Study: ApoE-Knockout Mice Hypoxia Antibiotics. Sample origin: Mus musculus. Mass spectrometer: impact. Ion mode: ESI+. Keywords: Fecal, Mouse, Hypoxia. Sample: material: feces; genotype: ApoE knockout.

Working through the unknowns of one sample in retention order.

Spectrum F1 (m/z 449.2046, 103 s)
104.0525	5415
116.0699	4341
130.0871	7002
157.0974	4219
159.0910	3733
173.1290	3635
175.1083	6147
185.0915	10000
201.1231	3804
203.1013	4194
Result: Tentative composition C18H33N4O7S+. Confidence 0.56.
Peaks: 104.0525 = C4H10NS+ | 116.0699 = C5H10NO2+ | 130.0871 = C6H12NO2+ | 157.0974 = C7H13N2O2+ | 159.0910 = C10H11N2+ | 173.1290 = C8H17N2O2+ | 175.1083 = C7H15N2O3+ | 185.0915 = C8H13N2O3+ | 201.1231 = C9H17N2O3+
Chance of each structure for C18H32N4O7S [M+H]+: 23% CSCCC(NC(=O)C(NC(=O)C(N)C(C)O)C(C)O)C(=O)N1CCCC1C(=O)O | 77% not listed

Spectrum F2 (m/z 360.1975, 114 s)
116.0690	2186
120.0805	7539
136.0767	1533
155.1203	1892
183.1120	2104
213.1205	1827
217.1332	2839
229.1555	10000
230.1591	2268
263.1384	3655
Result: Fragments with one fitting formula: 120.0805 C8H10N+. Often a marker: 120.0805 (phenylalanine immonium); isomers are possible.

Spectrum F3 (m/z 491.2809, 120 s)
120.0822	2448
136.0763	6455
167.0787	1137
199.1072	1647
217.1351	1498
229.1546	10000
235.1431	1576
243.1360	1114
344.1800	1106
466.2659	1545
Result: Fragments with one fitting formula: 136.0763 C8H10NO+. Often a marker: 136.0763 (tyrosine immonium); isomers are possible.

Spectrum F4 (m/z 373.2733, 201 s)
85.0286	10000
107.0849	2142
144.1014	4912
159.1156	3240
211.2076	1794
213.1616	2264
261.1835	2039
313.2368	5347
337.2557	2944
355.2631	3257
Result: The ion is C24H37O3+.

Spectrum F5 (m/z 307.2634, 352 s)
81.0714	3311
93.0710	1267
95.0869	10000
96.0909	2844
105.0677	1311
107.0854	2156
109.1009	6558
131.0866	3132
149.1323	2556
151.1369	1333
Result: The ion is C20H35O2+.
